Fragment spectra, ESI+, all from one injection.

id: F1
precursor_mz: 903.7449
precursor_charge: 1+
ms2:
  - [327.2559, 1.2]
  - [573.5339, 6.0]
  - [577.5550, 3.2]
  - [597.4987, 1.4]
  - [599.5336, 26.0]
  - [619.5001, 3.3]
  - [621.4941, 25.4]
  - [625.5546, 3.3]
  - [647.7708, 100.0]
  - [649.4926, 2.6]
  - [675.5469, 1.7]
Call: Ion formula C57H100NaO6+; adduct and structure open. A better scan would help confirm this. Eluted at 27.7 min.

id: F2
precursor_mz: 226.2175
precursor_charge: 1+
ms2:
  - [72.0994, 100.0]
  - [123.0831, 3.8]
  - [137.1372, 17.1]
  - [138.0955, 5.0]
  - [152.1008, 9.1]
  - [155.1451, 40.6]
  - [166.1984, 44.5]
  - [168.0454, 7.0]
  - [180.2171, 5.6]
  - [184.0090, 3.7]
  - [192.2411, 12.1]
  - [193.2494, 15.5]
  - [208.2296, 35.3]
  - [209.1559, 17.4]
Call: Best ion formula, uncertain: C14H28NO+. A better scan would help confirm this. Much of the strong signal is not assigned to this ion. Eluted at 27.6 min.

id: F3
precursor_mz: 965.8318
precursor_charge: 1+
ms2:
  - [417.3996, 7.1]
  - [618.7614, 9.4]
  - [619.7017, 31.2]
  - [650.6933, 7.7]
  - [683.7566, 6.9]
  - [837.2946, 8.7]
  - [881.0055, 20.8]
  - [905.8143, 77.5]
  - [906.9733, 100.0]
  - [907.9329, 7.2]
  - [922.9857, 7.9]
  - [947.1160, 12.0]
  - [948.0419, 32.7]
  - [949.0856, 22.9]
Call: Best ion formula, uncertain: C61H109N2O6+. This ion alone may not settle the call. Eluted at 27.7 min.

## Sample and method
Sample origin: Homo sapiens
Acquired on: LTQ Orbitrap Velos
Time: 48 h
Material: cells
Strain: HEK293T
Treatment: viral protein NSP13 plasmid
Study: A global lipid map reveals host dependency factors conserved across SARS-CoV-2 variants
